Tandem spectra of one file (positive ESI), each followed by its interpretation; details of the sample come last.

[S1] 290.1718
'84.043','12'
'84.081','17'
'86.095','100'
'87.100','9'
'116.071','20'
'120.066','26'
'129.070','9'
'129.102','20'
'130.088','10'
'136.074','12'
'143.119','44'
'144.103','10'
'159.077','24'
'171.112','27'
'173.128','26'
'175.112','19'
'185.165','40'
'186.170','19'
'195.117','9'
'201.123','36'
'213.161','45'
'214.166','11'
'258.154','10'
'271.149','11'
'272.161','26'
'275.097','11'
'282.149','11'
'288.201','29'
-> The ion is C12H24N3O5+. A better scan would help confirm this. Elutes at 100 s.

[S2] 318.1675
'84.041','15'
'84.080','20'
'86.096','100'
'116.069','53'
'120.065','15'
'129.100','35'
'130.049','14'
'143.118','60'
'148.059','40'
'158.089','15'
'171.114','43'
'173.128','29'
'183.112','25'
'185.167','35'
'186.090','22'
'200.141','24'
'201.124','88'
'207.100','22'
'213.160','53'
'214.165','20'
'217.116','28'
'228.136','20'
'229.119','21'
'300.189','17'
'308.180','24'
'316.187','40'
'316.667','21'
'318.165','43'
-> Ion C13H24N3O6+, likely [M+H]+ of C13H23N3O6; structure open. A better scan would help confirm this. Elutes at 100 s.
Fragment ions: 318.165 C13H24N3O6+ precursor | 229.119 C10H17N2O4+ | 213.160 C11H21N2O2+ | 207.100 C10H13N3O2+• | 183.112 C9H15N2O2+ | 173.128 C8H17N2O2+ | 171.114 C8H15N2O2+ | 143.118 C7H15N2O+ | 130.049 C5H8NO3+ | 120.065 C4H10NO3+ | 116.069 C5H10NO2+ | 86.096 C5H12N+ | 84.080 C5H10N+

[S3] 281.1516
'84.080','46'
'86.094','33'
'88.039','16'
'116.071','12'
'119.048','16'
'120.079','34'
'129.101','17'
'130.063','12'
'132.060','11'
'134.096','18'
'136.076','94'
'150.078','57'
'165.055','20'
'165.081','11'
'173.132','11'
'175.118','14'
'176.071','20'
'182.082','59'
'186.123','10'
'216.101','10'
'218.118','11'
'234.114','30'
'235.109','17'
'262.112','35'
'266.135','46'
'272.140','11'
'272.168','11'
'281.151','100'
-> Neutral losses: C2H6O to 235.109. Small ions: 173.132 C13H17+, 136.076 C8H10NO+, 134.096 C9H12N+, 116.071 C5H10NO2+, 88.039 C3H6NO2+, 84.080 C5H10N+. Elutes at 101 s.

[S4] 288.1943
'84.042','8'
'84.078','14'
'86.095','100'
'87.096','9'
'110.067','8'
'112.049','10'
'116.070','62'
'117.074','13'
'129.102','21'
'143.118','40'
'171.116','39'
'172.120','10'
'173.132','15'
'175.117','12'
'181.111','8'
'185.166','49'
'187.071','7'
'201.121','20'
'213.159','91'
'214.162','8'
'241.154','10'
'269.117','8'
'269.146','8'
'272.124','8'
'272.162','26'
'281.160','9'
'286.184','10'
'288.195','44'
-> Tentative composition C13H26N3O4+. A better scan would help confirm this. Elutes at 101 s.
Fragment ions: 241.154 C12H21N2O3+ | 213.159 C11H21N2O2+ | 187.071 C7H11N2O4+ | 185.166 C10H21N2O+ | 143.118 C7H15N2O+ | 129.102 C6H13N2O+ | 116.070 C5H10NO2+

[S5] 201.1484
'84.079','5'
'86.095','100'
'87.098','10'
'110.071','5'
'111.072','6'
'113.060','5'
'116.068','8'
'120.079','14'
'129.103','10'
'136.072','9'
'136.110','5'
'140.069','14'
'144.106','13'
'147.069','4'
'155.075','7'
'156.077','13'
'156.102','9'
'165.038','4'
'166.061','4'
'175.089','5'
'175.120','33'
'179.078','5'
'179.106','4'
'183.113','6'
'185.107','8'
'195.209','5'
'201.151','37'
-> Small ions: 156.102 C8H14NO2+, 129.103 C6H13N2O+, 113.060 C6H9O2+. Elutes at 101 s.

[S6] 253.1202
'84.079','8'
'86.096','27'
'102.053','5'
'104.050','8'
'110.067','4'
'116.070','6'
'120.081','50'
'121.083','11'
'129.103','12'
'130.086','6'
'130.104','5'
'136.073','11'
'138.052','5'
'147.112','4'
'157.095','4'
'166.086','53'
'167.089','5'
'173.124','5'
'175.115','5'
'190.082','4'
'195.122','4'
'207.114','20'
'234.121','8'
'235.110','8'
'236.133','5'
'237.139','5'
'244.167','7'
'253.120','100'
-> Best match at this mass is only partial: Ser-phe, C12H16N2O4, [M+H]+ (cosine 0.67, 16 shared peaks). Tentative formulas, best first: C12H17N2O4+ 0.52. Top candidate: [M+H]+ of C12H16N2O4. Assuming C12H17N2O4+: assigned ions: 166.086 C9H12NO2+, 130.086 C6H12NO2+, 120.081 C8H10N+, 116.070 C5H10NO2+, 104.050 C7H6N+, 86.096 C5H12N+. Neutral losses: CH2O2 to 207.114. Elutes at 101 s.

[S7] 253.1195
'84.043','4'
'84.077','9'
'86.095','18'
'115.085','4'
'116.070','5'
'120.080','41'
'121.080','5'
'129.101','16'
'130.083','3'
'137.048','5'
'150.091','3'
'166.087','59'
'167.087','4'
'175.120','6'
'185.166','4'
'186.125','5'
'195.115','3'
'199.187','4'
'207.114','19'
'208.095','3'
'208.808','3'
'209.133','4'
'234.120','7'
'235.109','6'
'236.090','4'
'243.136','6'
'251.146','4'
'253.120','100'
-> Neutral losses: H2O to 235.109, CH2O2 to 207.114. Small ions: 166.087 C9H12NO2+, 120.080 C8H10N+, 116.070 C5H10NO2+. Elutes at 102 s.

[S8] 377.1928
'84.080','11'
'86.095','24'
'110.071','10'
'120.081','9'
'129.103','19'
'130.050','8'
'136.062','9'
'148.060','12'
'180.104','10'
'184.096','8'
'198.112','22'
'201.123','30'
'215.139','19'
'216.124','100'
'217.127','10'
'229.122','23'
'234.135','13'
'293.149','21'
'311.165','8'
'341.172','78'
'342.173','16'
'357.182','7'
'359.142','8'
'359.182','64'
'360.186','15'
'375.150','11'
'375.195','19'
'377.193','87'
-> Ion C16H29N2O8+, likely [M+H]+ of C16H28N2O8; structure open. Class: Carboxylic acids and derivatives. A better scan would help confirm this. Elutes at 102 s.
Fragment ions: 377.193 C16H29N2O8+ precursor | 359.182 C16H27N2O7+ | 341.172 C16H25N2O6+ | 293.149 C15H21N2O4+ | 234.135 C13H18N2O2+• | 229.122 C15H17O2+ | 216.124 C10H18NO4+ | 215.139 C10H19N2O3+ | 201.123 C9H17N2O3+ | 198.112 C10H16NO3+ | 184.096 C9H14NO3+ | 148.060 C5H10NO4+ | 130.050 C5H8NO3+ | 129.103 C6H13N2O+ | 120.081 C8H10N+

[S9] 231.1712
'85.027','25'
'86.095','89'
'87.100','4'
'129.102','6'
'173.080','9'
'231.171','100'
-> The ion is C11H23N2O3+. A better scan would help confirm this. Much of the strong signal is not assigned to this ion. Elutes at 103 s.

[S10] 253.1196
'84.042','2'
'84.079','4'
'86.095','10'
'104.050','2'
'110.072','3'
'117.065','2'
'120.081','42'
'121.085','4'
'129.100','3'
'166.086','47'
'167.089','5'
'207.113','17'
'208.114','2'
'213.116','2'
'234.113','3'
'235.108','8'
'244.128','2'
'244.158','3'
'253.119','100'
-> [M+H]+ of C12H16N2O4; a weak lead is Ser-phe, NC(CO)C(=O)NC(Cc1ccccc1)C(=O)O or something close to it. A better scan would help confirm this. Elutes at 104 s.
Chance of each structure for C12H16N2O4 [M+H]+: Ser-phe, NC(CO)C(=O)NC(Cc1ccccc1)C(=O)O (19%) | other (81%)
Fragment ions: 253.119 C12H17N2O4+ precursor | 235.108 C12H15N2O3+ | 207.113 C11H15N2O2+ | 166.086 C9H12NO2+ | 120.081 C8H10N+ | 117.065 C4H9N2O2+ | 104.050 C7H6N+

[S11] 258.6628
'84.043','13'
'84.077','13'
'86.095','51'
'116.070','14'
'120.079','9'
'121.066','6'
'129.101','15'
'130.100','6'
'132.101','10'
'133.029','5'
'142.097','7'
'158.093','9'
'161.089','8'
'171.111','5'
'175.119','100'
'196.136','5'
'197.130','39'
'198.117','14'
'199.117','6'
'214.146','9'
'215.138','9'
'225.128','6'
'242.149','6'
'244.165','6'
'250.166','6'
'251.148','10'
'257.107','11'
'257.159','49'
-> Unknown. Elutes at 104 s.

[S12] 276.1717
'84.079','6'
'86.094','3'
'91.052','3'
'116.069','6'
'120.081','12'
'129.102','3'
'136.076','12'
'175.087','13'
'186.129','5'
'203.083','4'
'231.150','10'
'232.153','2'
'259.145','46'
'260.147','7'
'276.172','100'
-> The ion is C15H22N3O2+. A better scan would help confirm this. Elutes at 105 s.

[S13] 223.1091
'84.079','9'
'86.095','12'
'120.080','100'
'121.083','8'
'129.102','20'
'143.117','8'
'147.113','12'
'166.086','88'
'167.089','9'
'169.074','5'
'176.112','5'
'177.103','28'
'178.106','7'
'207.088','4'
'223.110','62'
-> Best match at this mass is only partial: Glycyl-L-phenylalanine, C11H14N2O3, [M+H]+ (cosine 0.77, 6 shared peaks). Tentative formulas, best first: C11H15N2O3+ 0.70. Top candidate: [M+H]+ of C11H14N2O3. Assuming C11H15N2O3+: fragment formulas: 177.103 C10H13N2O+, 166.086 C9H12NO2+, 120.080 C8H10N+. Neutral losses: CH2O2 to 177.103. Elutes at 105 s.

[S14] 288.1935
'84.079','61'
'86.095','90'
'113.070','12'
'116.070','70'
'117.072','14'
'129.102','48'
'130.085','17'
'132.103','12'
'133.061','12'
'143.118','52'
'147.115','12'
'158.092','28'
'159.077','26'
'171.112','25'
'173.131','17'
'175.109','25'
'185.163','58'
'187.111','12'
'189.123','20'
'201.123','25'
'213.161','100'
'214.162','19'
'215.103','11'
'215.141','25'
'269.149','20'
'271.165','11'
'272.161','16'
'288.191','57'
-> Tentative composition C13H26N3O4+. A better scan would help confirm this. Elutes at 105 s.

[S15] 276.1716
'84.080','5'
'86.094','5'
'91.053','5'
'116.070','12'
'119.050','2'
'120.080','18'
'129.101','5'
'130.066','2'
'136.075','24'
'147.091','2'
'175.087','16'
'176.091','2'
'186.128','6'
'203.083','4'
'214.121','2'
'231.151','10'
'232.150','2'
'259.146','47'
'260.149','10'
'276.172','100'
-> Small ions: 120.080 C8H10N+, 116.070 C5H10NO2+, 91.053 C7H7+. Elutes at 106 s.

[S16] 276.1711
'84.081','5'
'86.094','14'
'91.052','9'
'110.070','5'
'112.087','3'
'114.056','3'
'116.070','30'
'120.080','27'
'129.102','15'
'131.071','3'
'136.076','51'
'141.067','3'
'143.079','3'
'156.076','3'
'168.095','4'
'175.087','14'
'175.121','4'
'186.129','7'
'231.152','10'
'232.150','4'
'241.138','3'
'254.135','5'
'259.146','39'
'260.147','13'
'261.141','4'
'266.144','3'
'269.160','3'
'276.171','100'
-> Ion C15H22N3O2+, likely [M+H]+ of C15H21N3O2; structure open. A better scan would help confirm this. Elutes at 107 s.
Fragment ions: 276.171 C15H22N3O2+ precursor | 175.087 C10H11N2O+ | 156.076 C6H10N3O2+ | 136.076 C8H10NO+ | 129.102 C6H13N2O+ | 120.080 C8H10N+ | 116.070 C5H10NO2+ | 112.087 C5H10N3+ | 84.081 C5H10N+

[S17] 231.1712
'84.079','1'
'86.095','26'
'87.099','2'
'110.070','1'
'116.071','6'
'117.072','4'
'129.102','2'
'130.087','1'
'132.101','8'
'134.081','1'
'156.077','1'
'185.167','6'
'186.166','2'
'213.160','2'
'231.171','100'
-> The ion is C11H23N2O3+. A better scan would help confirm this. Elutes at 108 s.

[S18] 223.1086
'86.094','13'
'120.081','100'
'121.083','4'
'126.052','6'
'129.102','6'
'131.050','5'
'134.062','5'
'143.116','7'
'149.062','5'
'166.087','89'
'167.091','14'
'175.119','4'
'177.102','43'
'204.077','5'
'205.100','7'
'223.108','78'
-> [M+H]+ of C11H14N2O3; a weak lead is Glycyl-phenylalanine, NCC(=O)NC(Cc1ccccc1)C(=O)O or something close to it. Class: Carboxylic acids and derivatives. A better scan would help confirm this. Elutes at 108 s.
Chance of each structure for C11H14N2O3 [M+H]+: Glycyl-phenylalanine, NCC(=O)NC(Cc1ccccc1)C(=O)O (54%) | other (46%)
Fragment ions: 223.108 C11H15N2O3+ precursor | 177.102 C10H13N2O+ | 166.087 C9H12NO2+ | 131.050 C9H7O+ | 120.081 C8H10N+

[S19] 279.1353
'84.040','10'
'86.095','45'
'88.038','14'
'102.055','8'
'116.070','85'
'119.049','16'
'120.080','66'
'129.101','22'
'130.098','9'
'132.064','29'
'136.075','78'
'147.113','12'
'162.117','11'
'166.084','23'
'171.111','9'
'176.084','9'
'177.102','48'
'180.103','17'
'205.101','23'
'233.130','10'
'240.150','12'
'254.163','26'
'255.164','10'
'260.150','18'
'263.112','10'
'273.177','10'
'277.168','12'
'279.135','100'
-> Ion C14H19N2O4+, likely [M+H]+ of C14H18N2O4; structure open. Class: Carboxylic acids and derivatives. Elutes at 109 s.
Chance of each structure for C14H18N2O4 [M+H]+: tyrosyl-proline, NC(Cc1ccc(O)cc1)C(=O)N1CCCC1C(=O)O (15%) | other (85%)
Fragment ions: 279.135 C14H19N2O4+ precursor | 177.102 C10H13N2O+ | 176.084 C11H12O2+• | 147.113 C6H15N2O2+ | 136.075 C8H10NO+ | 120.080 C8H10N+ | 119.049 C8H7O+ | 116.070 C5H10NO2+ | 102.055 C4H8NO2+

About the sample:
Source: Mus musculus
MS platform: maXis
Preparation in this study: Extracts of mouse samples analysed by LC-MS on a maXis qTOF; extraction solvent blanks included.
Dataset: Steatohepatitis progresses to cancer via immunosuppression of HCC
Keywords: HCC, NAFLD, NASH
